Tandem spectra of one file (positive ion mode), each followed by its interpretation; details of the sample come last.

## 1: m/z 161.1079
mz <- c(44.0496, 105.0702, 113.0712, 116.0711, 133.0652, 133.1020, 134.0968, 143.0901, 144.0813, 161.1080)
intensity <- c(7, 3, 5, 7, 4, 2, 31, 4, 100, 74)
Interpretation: Ion C10H13N2+, likely [M+H]+ of C10H12N2; structure open. Confidence 0.87. Collision energy 20.
Peak assignments: 161.1080 = C10H13N2+ precursor; 144.0813 = C10H10N+; 134.0968 = C9H12N+; 44.0496 = C2H6N+

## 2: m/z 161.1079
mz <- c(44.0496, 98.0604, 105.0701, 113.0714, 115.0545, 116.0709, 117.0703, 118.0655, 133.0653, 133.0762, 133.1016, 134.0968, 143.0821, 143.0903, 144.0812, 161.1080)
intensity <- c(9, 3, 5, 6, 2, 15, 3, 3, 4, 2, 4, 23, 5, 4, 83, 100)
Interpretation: Ion C10H13N2+, likely [M+H]+ of C10H12N2; structure open. Confidence 0.85. Collision energy 20.
Peak assignments: 161.1080 = C10H13N2+ precursor; 144.0812 = C10H10N+; 134.0968 = C9H12N+; 105.0701 = C8H9+; 44.0496 = C2H6N+

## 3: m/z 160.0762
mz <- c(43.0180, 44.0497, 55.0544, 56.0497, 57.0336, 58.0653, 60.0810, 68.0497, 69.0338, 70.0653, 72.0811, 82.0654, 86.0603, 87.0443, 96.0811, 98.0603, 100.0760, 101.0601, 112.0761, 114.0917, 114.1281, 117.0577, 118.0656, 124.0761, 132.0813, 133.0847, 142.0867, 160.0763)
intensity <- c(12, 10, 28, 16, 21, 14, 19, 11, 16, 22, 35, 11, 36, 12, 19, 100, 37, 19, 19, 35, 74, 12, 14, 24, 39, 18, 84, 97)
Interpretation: Ion C10H10NO+, likely [M+H]+ of C10H9NO; structure open. Collision energy 50.

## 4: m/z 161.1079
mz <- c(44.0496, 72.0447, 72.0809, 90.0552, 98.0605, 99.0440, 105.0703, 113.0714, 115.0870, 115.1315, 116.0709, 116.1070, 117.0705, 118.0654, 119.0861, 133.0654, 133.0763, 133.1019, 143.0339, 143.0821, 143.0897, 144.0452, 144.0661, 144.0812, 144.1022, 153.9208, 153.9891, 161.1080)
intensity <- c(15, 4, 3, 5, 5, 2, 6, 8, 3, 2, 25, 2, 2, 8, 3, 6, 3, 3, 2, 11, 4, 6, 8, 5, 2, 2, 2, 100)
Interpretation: Precursor loses NH3 to 144.0812, C2H4 to 133.0763. Fragments with one fitting formula: 144.0812 C10H10N+, 133.1019 C10H13+, 119.0861 C9H11+, 118.0654 C8H8N+, 117.0705 C9H9+, 105.0703 C8H9+. No confident formula. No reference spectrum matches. Collision energy 20.

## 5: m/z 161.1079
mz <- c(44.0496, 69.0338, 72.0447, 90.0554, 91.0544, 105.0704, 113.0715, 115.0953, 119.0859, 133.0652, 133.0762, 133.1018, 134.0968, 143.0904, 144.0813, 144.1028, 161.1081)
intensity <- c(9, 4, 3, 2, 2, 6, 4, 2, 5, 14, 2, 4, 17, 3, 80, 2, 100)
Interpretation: Ion C10H13N2+, likely [M+H]+ of C10H12N2; structure open. Confidence 0.85. Collision energy 20.
Peak assignments: 161.1081 = C10H13N2+ precursor; 144.0813 = C10H10N+; 134.0968 = C9H12N+; 119.0859 = C9H11+; 105.0704 = C8H9+; 44.0496 = C2H6N+

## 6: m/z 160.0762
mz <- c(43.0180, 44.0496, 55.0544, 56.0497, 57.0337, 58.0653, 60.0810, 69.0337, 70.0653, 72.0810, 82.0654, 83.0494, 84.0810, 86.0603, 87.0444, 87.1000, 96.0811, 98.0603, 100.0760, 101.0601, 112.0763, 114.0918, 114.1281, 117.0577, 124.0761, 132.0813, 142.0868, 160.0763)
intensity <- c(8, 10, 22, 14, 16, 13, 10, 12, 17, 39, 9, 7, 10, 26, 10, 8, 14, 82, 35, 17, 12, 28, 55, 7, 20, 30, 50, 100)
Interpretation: Ion C10H10NO+, likely [M+H]+ of C10H9NO; structure open. Collision energy 50.

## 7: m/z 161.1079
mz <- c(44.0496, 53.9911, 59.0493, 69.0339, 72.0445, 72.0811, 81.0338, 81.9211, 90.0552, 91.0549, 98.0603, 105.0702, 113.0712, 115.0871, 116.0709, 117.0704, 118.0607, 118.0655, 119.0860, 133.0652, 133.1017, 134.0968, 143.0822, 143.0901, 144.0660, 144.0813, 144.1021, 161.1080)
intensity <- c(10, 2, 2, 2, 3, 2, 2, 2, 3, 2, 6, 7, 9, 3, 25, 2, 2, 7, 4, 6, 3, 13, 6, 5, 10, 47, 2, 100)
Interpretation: Ion C10H13N2+, likely [M+H]+ of C10H12N2; structure open. Confidence 0.76. Collision energy 20.
Possible structures for C10H12N2 [M+H]+ (probability): tolazoline, c1ccc(CC2=NCCN2)cc1: 0.15; Tryptamine, NCCc1c[nH]c2ccccc12: 0.05; other: 0.80
Peak assignments: 161.1080 = C10H13N2+ precursor; 144.0813 = C10H10N+; 134.0968 = C9H12N+; 119.0860 = C9H11+; 118.0655 = C8H8N+; 117.0704 = C9H9+; 105.0702 = C8H9+; 44.0496 = C2H6N+

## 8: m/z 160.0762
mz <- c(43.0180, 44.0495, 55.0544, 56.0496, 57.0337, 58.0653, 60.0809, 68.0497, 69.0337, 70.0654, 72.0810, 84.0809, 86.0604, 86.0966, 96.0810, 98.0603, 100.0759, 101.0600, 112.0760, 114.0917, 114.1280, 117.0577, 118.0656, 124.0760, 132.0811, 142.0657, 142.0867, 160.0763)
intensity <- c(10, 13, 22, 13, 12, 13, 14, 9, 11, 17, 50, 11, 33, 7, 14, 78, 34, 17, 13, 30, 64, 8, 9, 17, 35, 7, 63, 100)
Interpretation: Ion C10H10NO+, likely [M+H]+ of C10H9NO; structure open. Collision energy 50.

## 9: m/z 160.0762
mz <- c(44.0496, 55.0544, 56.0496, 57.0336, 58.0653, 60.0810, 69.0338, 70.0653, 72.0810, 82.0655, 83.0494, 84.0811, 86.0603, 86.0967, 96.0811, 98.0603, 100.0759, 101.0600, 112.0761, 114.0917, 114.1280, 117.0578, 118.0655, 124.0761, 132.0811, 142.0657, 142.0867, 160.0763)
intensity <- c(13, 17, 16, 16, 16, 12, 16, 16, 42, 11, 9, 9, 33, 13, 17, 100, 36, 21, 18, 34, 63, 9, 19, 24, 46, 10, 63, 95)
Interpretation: Ion C10H10NO+, likely [M+H]+ of C10H9NO; structure open. Collision energy 50.

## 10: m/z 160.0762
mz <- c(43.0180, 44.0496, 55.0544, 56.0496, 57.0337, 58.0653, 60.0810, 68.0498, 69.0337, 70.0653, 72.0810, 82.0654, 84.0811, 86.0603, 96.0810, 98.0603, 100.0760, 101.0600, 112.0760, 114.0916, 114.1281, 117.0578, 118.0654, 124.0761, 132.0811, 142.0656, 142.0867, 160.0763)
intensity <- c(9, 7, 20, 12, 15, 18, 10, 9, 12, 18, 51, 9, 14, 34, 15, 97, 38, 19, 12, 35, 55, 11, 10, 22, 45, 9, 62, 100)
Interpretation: Ion C10H10NO+, likely [M+H]+ of C10H9NO; structure open. Collision energy 50.

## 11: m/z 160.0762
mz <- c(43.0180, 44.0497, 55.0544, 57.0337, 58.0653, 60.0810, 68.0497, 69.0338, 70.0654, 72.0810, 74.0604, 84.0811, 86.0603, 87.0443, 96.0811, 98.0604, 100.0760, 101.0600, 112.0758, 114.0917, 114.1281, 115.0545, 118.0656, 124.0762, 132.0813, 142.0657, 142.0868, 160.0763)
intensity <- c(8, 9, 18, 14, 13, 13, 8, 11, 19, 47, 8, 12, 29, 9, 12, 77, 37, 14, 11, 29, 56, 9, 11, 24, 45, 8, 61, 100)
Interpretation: Ion C10H10NO+, likely [M+H]+ of C10H9NO; structure open. Collision energy 50.

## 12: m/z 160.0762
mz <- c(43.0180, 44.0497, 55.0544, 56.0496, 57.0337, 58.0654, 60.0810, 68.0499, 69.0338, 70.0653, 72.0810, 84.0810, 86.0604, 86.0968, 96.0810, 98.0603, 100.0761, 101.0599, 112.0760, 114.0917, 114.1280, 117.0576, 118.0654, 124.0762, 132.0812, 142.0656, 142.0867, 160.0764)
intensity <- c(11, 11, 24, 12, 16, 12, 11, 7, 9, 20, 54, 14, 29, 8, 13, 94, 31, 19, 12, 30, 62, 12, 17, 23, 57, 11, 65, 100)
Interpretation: Ion C10H10NO+, likely [M+H]+ of C10H9NO; structure open. Collision energy 50.

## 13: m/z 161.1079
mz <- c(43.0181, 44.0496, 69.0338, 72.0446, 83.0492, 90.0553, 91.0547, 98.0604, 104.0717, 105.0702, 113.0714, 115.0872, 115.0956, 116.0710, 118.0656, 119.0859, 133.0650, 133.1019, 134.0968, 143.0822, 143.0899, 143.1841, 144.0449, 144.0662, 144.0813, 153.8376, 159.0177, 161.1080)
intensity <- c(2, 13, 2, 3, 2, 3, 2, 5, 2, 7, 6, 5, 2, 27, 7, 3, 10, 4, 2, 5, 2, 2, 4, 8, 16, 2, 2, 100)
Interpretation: Composition C10H13N2+; not identified further. Collision energy 20.

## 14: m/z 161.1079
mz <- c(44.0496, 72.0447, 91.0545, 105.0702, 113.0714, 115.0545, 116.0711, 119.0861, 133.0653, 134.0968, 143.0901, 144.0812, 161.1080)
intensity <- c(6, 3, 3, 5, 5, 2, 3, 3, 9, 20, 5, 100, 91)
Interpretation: Ion C10H13N2+, likely [M+H]+ of C10H12N2; structure open. Confidence 0.85. Collision energy 20.
Peak assignments: 161.1080 = C10H13N2+ precursor; 144.0812 = C10H10N+; 134.0968 = C9H12N+; 105.0702 = C8H9+; 44.0496 = C2H6N+

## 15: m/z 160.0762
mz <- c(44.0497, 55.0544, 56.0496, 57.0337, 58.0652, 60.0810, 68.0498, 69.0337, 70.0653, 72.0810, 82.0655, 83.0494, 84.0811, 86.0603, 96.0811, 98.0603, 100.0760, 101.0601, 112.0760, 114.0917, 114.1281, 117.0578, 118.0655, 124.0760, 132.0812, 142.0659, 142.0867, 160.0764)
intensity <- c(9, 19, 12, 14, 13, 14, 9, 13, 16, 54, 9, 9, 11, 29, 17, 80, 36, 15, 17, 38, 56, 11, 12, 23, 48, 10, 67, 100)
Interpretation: Ion C10H10NO+, likely [M+H]+ of C10H9NO; structure open. Collision energy 50.

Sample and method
Instrument: Thermo Orbitrap Exploris 480
Preparation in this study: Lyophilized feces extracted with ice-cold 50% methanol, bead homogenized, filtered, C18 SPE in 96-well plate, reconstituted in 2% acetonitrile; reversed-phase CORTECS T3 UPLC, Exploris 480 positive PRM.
Clinical group: ME/CFS patient
Extract: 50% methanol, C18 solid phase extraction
Material: feces
Run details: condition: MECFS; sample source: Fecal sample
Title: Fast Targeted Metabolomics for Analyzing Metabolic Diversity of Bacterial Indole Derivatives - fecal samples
